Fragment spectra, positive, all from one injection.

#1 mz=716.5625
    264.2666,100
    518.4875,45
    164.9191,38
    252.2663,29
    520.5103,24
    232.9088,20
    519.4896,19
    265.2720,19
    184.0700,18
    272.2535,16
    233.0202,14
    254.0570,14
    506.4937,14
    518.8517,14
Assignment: Tentatively the lipid HexCer 34:1;O3 (C40H77NO9, [M+H]+). RT 638 s.

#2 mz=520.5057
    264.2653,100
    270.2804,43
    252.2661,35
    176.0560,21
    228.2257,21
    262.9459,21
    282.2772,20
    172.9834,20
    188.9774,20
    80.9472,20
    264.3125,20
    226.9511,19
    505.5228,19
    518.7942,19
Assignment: Ion formula probably C34H66NO2+. This scan alone may not settle the call. Much of the strong signal is not assigned to this ion. RT 749 s.

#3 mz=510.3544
    184.0734,100
    195.0030,29
    313.2665,24
    314.2802,14
    269.0379,12
    253.0322,11
    186.0899,11 (C5H17NO4P+)
    124.9991,10 (C2H6O4P+)
    196.0047,10
    448.2707,9
    415.2285,9
    421.2281,9
    337.1292,9
    465.2558,8
Assignment: Ion formula probably C25H53NO7P+. Class: Glycerophospholipids. Confidence 0.90. RT 412 s.

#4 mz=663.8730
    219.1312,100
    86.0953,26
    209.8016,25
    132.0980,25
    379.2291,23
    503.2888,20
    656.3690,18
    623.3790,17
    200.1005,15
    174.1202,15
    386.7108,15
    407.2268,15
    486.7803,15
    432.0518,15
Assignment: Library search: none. Formula: undetermined. Small ions: 86.0953 C5H12N+. RT 275 s.

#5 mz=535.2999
    195.0028,100 (C3H9NaO6P+)
    341.3054,80 (C21H41O3+)
    535.3015,63 (C24H49NaO9P+ (precursor))
    176.9926,39 (C3H7NaO5P+)
    269.0359,32
    342.3083,29
    150.8944,17
    443.2544,16
    461.2643,14
    101.8529,13
    310.9759,13
    233.2054,12
    96.0906,12
    175.9799,12
Assignment: Tentatively the lipid LPG 18:0 (C24H49O9P, [M+Na]+). Confidence 0.57. RT 459 s.

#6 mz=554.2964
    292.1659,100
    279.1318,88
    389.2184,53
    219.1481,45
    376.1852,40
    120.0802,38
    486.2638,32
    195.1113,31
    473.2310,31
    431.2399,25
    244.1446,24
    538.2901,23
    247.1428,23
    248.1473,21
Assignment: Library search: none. Formula: undetermined. Small ions: 120.0802 C8H10N+. RT 220 s.

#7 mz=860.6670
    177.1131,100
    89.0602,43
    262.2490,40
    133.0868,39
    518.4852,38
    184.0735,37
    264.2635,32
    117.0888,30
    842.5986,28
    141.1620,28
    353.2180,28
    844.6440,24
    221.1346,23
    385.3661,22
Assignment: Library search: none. Formula: undetermined. Small ions: 89.0602 C4H9O2+. RT 586 s.

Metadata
Organism: Homo sapiens
Instrument: maXis
Material: sputum
Method: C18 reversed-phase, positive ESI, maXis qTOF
Data set: Cross Sectional CF Sputum Samples
Tags: cystic fibrosis, sputum
